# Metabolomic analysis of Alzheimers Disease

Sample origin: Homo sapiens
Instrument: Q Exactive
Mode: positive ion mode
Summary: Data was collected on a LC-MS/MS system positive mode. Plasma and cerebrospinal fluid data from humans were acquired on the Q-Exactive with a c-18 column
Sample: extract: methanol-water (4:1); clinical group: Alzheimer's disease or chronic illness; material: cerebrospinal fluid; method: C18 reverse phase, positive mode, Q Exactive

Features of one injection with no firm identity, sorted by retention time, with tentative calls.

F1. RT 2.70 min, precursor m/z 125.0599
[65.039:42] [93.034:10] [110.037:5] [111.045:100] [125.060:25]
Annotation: [M+H]+ of C7H8O2, probably Guaiacol, COc1ccccc1O. Class: Phenols.
Annotated peaks: m/z 125.060 C7H9O2+ (precursor); m/z 111.045 C6H7O2+ loss of CH2; m/z 93.034 C6H5O+ loss of CH4O; m/z 65.039 C5H5+ loss of C2H4O2
Structure candidates for C7H8O2 [M+H]+, most likely first: Guaiacol, COc1ccccc1O: 0.86; methyl cyclopenta-1,4-diene-1-carboxylate, COC(=O)C1=CCC=C1: 0.06; none of these: 0.08

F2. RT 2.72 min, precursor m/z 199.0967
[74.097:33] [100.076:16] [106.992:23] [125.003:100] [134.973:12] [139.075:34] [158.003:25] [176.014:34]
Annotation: Ion formula probably C10H15O4+.

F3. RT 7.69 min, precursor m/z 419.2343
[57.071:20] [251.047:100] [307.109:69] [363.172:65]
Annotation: Composition C24H36O4P+; not identified further. Possibly formed in the source.

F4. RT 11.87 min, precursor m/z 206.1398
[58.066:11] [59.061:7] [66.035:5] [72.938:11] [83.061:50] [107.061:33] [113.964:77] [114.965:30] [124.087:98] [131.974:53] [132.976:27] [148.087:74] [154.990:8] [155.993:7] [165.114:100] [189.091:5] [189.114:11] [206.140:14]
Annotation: Composition C10H16N5+; not identified further. This scan alone may not settle the call.
Annotated peaks: m/z 206.140 C10H16N5+ (precursor); m/z 189.114 C10H13N4+ loss of NH3; m/z 165.114 C8H13N4+ loss of C2H3N; m/z 148.087 C8H10N3+ loss of C2H6N2; m/z 124.087 C6H10N3+ loss of C4H6N2; m/z 107.061 C6H7N2+ loss of C4H9N3; m/z 83.061 C4H7N2+ loss of C6H9N3; m/z 66.035 C4H4N+ loss of C6H12N4; m/z 59.061 C2H7N2+ loss of C8H9N3; m/z 58.066 C3H8N+ loss of C7H8N4

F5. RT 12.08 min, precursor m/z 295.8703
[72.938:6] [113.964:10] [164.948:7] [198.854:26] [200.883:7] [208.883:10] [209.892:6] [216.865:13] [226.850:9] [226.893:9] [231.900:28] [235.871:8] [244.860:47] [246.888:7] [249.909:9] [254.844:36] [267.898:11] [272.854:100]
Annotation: Likely inorganic or metal-containing ion.
